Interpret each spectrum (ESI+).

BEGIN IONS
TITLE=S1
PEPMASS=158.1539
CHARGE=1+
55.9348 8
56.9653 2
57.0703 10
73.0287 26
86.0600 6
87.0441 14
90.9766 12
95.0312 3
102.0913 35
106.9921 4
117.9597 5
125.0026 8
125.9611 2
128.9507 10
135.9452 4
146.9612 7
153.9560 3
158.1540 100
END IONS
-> Likely formula C9H19NO ([M+H]+, ion C9H20NO+). Retention 375 s.

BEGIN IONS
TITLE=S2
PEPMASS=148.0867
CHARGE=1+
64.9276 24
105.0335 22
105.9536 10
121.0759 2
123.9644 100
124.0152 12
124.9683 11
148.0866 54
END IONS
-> Best ion formula, uncertain: C8H10N3+. This scan alone may not settle the call. Much of the strong signal is not assigned to this ion. Retention 381 s.

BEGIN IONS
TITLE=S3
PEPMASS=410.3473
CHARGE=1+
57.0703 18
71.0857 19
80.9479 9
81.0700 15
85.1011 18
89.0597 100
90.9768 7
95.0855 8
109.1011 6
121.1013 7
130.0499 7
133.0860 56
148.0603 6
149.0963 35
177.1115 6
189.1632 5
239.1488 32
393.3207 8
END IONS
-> Tentatively 2-[2-[2-[2-(2-undecoxyethoxy)ethoxy]ethoxy]ethoxy]ethanol, CCCCCCCCCCCOCCOCCOCCOCCOCCO or a related isomer (C21H44O6, [M+NH4]+). Likely class: Organooxygen compounds. Retention 398 s.
Possible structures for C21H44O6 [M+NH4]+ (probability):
- 0.54 2-[2-[2-[2-(2-undecoxyethoxy)ethoxy]ethoxy]ethoxy]ethanol, CCCCCCCCCCCOCCOCCOCCOCCOCCO
- 0.06 CC(C)CCCCCCCCOCCOCCOCCOCCOCCO
- 0.05 CCCCCCCC(C)CCOCCOCCOCCOCCOCCO
- 0.05 CCC(C)CCCCCCCOCCOCCOCCOCCOCCO
- 0.30 none of these
Peak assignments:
- 57.0703: C4H9+
- 71.0857: C5H11+
- 81.0700: C6H9+
- 85.1011: C6H13+
- 95.0855: C7H11+
- 109.1011: C8H13+
- 121.1013: C9H13+
- 149.0963: C10H13O+
- 189.1632: C14H21+
- 239.1488: C10H23O6+
- 393.3207: C21H45O6+

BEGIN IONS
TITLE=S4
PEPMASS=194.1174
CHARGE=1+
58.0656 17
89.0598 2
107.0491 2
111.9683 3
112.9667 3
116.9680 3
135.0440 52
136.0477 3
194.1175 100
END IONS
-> Tentatively (4-carboxyphenyl)methyl-trimethylazanium, C[N+](C)(C)Cc1ccc(C(=O)O)cc1 (C11H16NO2, [M]+). Retention 374 s.
Possible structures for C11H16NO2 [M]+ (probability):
- 0.58 (4-carboxyphenyl)methyl-trimethylazanium, C[N+](C)(C)Cc1ccc(C(=O)O)cc1
- 0.06 (3-carboxyphenyl)methyl-trimethylazanium, C[N+](C)(C)Cc1cccc(C(=O)O)c1
- 0.36 none of these
Peak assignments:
- 58.0656: C3H8N+
- 107.0491: C7H7O+
- 135.0440: C8H7O2+
- 194.1175: C11H16NO2+ (precursor)

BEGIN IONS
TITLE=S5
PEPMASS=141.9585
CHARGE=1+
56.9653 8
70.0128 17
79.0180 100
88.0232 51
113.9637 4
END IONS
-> Likely inorganic or metal-containing ion. This scan alone may not settle the call. Retention 391 s.

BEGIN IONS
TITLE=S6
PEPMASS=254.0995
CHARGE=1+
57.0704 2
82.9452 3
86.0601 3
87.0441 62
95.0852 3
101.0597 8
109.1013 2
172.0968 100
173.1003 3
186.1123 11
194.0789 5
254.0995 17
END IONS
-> Tentatively 2-[acetyl(2-acetyloxyethyl)amino]ethyl acetate, CC(=O)OCCN(CCOC(C)=O)C(C)=O (C10H17NO5, [M+Na]+). Likely class: Carboxylic acids and derivatives. Retention 400 s.
Possible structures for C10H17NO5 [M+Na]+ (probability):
- 0.65 2-[acetyl(2-acetyloxyethyl)amino]ethyl acetate, CC(=O)OCCN(CCOC(C)=O)C(C)=O
- 0.35 none of these
Peak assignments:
- 87.0441: C4H7O2+
- 101.0597: C5H9O2+
- 172.0968: C8H14NO3+
- 186.1123: C9H16NO3+
- 194.0789: C8H13NNaO3+
- 254.0995: C10H17NNaO5+ (precursor)

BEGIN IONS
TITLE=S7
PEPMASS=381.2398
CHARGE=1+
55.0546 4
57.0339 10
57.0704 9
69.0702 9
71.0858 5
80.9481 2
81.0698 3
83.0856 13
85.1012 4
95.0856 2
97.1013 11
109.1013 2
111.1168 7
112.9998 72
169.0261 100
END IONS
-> Best ion formula, uncertain: C18H38O6P+. This ion alone may not settle the call. Retention 392 s.
Peak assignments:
- 55.0546: C4H7+
- 57.0339: C3H5O+
- 57.0704: C4H9+
- 69.0702: C5H9+
- 71.0858: C5H11+
- 83.0856: C6H11+
- 85.1012: C6H13+
- 97.1013: C7H13+
- 111.1168: C8H15+
- 112.9998: CH6O4P+
- 169.0261: C4H10O5P+

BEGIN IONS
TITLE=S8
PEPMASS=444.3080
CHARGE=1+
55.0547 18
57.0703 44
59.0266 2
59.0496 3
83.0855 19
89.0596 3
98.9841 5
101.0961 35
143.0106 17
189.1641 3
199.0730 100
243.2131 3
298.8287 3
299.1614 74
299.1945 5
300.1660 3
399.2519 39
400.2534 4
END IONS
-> Likely formula C20H43O7P ([M+NH4]+, ion C20H47NO7P+). Likely class: Organic phosphoric acids and derivatives. Retention 390 s.
Peak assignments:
- 55.0547: C4H7+
- 57.0703: C4H9+
- 83.0855: C6H11+
- 98.9841: H4O4P+
- 101.0961: C6H13O+
- 143.0106: C2H8O5P+
- 199.0730: C6H16O5P+
- 299.1614: C12H28O6P+
- 399.2519: C18H40O7P+

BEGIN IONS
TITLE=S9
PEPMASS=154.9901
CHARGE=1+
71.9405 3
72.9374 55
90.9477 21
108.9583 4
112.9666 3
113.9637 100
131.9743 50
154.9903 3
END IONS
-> Likely inorganic or metal-containing ion. Retention 393 s.

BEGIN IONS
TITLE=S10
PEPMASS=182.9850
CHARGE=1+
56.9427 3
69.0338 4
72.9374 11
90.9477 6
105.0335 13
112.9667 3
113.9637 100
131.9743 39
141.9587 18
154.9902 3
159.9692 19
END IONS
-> Likely inorganic or metal-containing ion. Retention 385 s.

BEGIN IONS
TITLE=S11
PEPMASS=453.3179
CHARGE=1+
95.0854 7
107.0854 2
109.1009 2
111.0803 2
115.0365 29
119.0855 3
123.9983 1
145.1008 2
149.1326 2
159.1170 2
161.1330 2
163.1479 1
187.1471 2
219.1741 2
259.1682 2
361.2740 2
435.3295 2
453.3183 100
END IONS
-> Composition C24H46NaO6+; not identified further. This scan alone may not settle the call. Retention 392 s.
Peak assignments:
- 95.0854: C7H11+
- 107.0854: C8H11+
- 109.1009: C8H13+
- 111.0803: C7H11O+
- 115.0365: C3H8NaO3+
- 119.0855: C9H11+
- 145.1008: C11H13+
- 149.1326: C11H17+
- 159.1170: C12H15+
- 161.1330: C12H17+
- 163.1479: C12H19+
- 219.1741: C15H23O+
- 361.2740: C23H37O3+
- 453.3183: C24H46NaO6+ (precursor)

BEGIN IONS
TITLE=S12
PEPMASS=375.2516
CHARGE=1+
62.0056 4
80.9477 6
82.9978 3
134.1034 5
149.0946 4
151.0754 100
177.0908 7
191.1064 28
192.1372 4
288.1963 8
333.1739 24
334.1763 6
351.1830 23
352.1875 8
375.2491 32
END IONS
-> Likely formula C23H34O4 ([M+H]+, ion C23H35O4+). This scan alone may not settle the call. Retention 389 s.
Possible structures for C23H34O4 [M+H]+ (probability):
- 0.34 CC(=CCCC1(C)CCc2cc(O)c(C)c(C)c2O1)CCCC(C)C(=O)O
- 0.66 none of these
Peak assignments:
- 151.0754: C9H11O2+
- 177.0908: C11H13O2+
- 191.1064: C12H15O2+
- 375.2491: C23H35O4+ (precursor)

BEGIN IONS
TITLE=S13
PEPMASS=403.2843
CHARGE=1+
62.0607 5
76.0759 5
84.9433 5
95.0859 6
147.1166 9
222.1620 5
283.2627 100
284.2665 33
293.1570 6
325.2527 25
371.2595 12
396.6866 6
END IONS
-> Likely formula C25H38O4 ([M+H]+, ion C25H39O4+). Likely class: Steroids and steroid derivatives. Retention 390 s.
Possible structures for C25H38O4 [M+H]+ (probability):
- 0.22 COC(=O)CCC(C)C1CCC2C3CCC4CC(=O)CCC4(C)C3CC(=O)C12C
- 0.15 5beta-Cholanic acid 3,7-dione methyl ester, COC(=O)CCC(C)C1CCC2C3C(=O)CC4CC(=O)CCC4(C)C3CCC12C
- 0.03 COC(=O)CCC(C)C1CCC2C3C(=O)CC4CCCCC4(C)C3CC(=O)C12C
- 0.60 none of these
Peak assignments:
- 95.0859: C7H11+
- 147.1166: C11H15+
- 283.2627: C18H35O2+
- 325.2527: C23H33O+
- 371.2595: C24H35O3+

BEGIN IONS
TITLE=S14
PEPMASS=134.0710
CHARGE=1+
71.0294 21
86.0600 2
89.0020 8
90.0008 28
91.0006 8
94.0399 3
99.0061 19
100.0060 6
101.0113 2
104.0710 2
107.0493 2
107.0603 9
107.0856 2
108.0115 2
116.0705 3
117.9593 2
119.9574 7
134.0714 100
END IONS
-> Best ion formula, uncertain: C7H8N3+. May be an in-source fragment. Retention 389 s.

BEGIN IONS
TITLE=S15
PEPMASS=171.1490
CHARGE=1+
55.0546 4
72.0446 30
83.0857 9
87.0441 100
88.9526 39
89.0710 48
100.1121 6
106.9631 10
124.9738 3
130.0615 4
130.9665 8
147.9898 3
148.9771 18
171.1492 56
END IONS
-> Likely formula C9H18N2O ([M+H]+, ion C9H19N2O+). Much of the strong signal is not assigned to this ion. Retention 388 s.

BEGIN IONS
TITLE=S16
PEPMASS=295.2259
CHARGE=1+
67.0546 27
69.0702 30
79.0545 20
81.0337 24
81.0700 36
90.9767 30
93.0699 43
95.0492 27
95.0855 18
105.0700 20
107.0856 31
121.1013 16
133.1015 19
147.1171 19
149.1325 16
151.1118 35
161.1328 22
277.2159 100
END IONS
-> Likely formula C18H30O3 ([M+H]+, ion C18H31O3+). Likely class: Fatty Acyls. Retention 396 s.
Peak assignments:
- 67.0546: C5H7+
- 69.0702: C5H9+
- 79.0545: C6H7+
- 81.0337: C5H5O+
- 81.0700: C6H9+
- 93.0699: C7H9+
- 95.0492: C6H7O+
- 95.0855: C7H11+
- 105.0700: C8H9+
- 107.0856: C8H11+
- 121.1013: C9H13+
- 133.1015: C10H13+
- 147.1171: C11H15+
- 149.1325: C11H17+
- 151.1118: C10H15O+
- 161.1328: C12H17+
- 277.2159: C18H29O2+

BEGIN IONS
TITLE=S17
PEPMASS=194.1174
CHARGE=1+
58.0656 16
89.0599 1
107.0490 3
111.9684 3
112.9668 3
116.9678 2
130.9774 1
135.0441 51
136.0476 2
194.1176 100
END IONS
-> Tentatively (4-carboxyphenyl)methyl-trimethylazanium, C[N+](C)(C)Cc1ccc(C(=O)O)cc1 (C11H16NO2, [M]+). Retention 397 s.
Possible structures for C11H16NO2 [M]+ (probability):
- 0.58 (4-carboxyphenyl)methyl-trimethylazanium, C[N+](C)(C)Cc1ccc(C(=O)O)cc1
- 0.06 (3-carboxyphenyl)methyl-trimethylazanium, C[N+](C)(C)Cc1cccc(C(=O)O)c1
- 0.36 none of these
Peak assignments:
- 58.0656: C3H8N+
- 107.0490: C7H7O+
- 135.0441: C8H7O2+
- 194.1176: C11H16NO2+ (precursor)

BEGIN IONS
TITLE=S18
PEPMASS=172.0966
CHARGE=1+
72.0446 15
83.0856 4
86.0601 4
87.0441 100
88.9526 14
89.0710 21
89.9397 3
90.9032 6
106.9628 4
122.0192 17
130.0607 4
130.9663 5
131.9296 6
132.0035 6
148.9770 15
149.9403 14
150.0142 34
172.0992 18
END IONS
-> Best ion formula, uncertain: C8H14NO3+. Retention 385 s.
Peak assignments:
- 72.0446: C3H6NO+
- 86.0601: C4H8NO+
- 87.0441: C4H7O2+

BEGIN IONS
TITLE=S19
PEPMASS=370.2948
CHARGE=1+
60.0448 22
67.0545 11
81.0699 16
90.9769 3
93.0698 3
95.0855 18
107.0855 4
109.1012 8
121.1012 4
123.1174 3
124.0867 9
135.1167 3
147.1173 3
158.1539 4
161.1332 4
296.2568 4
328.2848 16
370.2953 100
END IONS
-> Best ion formula, uncertain: C21H40NO4+. Retention 372 s.
Peak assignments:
- 60.0448: C2H6NO+
- 67.0545: C5H7+
- 81.0699: C6H9+
- 93.0698: C7H9+
- 95.0855: C7H11+
- 107.0855: C8H11+
- 109.1012: C8H13+
- 121.1012: C9H13+
- 123.1174: C9H15+
- 135.1167: C10H15+
- 147.1173: C11H15+
- 158.1539: C9H20NO+
- 161.1332: C12H17+
- 328.2848: C19H38NO3+
- 370.2953: C21H40NO4+ (precursor)

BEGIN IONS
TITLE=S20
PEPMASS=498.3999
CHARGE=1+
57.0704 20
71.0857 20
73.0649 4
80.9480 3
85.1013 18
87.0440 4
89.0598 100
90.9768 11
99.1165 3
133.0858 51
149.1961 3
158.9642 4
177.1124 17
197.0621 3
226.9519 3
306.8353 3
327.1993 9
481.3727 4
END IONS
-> Tentatively CCCCCCCCCCCOCCOCCOCCOCCOCCOCCOCCO or a related isomer (C25H52O8, [M+NH4]+). Likely class: Organooxygen compounds. Retention 397 s.
Possible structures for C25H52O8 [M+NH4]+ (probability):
- 0.70 CCCCCCCCCCCOCCOCCOCCOCCOCCOCCOCCO
- 0.30 none of these
Peak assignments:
- 57.0704: C4H9+
- 71.0857: C5H11+
- 85.1013: C6H13+
- 89.0598: C4H9O2+
- 133.0858: C6H13O3+
- 177.1124: C8H17O4+

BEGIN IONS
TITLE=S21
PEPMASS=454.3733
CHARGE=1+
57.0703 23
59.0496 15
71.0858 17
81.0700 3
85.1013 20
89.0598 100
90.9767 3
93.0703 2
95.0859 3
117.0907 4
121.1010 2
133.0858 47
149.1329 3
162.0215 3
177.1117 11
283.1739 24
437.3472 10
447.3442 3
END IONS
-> Tentatively CCCCCCCCCCCOCCOCCOCCOCCOCCOCCO or a related isomer (C23H48O7, [M+NH4]+). Likely class: Organooxygen compounds. Retention 398 s.
Possible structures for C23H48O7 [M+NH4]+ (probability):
- 0.66 CCCCCCCCCCCOCCOCCOCCOCCOCCOCCO
- 0.34 none of these
Peak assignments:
- 57.0703: C4H9+
- 59.0496: C3H7O+
- 71.0858: C5H11+
- 85.1013: C6H13+
- 89.0598: C4H9O2+
- 133.0858: C6H13O3+
- 177.1117: C8H17O4+
- 283.1739: C12H27O7+
- 437.3472: C23H49O7+

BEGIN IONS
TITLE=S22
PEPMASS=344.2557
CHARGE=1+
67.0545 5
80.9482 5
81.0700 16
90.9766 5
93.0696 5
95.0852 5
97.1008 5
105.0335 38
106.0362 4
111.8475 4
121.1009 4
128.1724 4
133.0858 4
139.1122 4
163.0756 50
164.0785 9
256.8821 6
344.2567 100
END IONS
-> Tentatively the lipid NAE 18:3 (C20H35NO2, [M+Na]+). This ion alone may not settle the call. Retention 392 s.
Peak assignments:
- 67.0545: C5H7+
- 81.0700: C6H9+
- 93.0696: C7H9+
- 95.0852: C7H11+
- 97.1008: C7H13+
- 105.0335: C7H5O+
- 121.1009: C9H13+
- 139.1122: C9H15O+
- 163.0756: C10H11O2+
- 344.2567: C20H35NNaO2+ (precursor)

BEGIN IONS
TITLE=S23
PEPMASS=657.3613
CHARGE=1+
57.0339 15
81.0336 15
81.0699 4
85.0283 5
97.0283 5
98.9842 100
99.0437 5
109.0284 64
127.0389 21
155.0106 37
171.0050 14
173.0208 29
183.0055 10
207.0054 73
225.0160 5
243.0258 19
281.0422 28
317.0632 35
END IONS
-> Ranked ion formulas (unconfirmed): C35H54NaO10+ 0.18. By mass alone: 127.0389 C6H7O3+, 109.0284 C6H5O2+, 81.0336 C5H5O+, 57.0339 C3H5O+. Retention 394 s.

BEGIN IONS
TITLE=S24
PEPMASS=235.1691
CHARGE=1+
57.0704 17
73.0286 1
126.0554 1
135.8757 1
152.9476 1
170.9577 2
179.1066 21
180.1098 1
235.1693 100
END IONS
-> Tentatively 3,5-Ditert-butyl-4-hydroxybenzaldehyde, CC(C)(C)c1cc(C=O)cc(C(C)(C)C)c1O (C15H22O2, [M+H]+). Retention 377 s.
Possible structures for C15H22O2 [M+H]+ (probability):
- 0.69 3,5-Ditert-butyl-4-hydroxybenzaldehyde, CC(C)(C)c1cc(C=O)cc(C(C)(C)C)c1O
- 0.19 3,5-Di-tert-butylsalicylaldehyde, CC(C)(C)c1cc(C=O)c(O)c(C(C)(C)C)c1
- 0.03 3,5-Di-tert-butylbenzoic acid, CC(C)(C)c1cc(C(=O)O)cc(C(C)(C)C)c1
- 0.09 none of these
Peak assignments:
- 57.0704: C4H9+
- 73.0286: C3H5O2+
- 179.1066: C11H15O2+
- 235.1693: C15H23O2+ (precursor)

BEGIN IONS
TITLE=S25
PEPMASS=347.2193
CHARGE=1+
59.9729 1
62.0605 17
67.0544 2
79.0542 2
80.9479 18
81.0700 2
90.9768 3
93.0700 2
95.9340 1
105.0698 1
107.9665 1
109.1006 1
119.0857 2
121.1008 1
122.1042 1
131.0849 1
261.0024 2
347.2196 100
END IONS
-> By mass alone: 131.0849 C10H11+, 121.1008 C9H13+, 119.0857 C9H11+, 109.1006 C8H13+, 105.0698 C8H9+, 93.0700 C7H9+, 81.0700 C6H9+, 79.0542 C6H7+, 67.0544 C5H7+, 62.0605 C2H8NO+. Retention 393 s.

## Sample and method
Organism or sample type: Mus musculus
Mass spectrometer: Q Exactive
Preparation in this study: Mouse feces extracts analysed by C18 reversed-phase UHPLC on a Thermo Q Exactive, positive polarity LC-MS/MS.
This injection: material: feces; genotype: Fpr1 knockout; medium: normal chow diet
Data set: SEED - Fpr1
MassIVE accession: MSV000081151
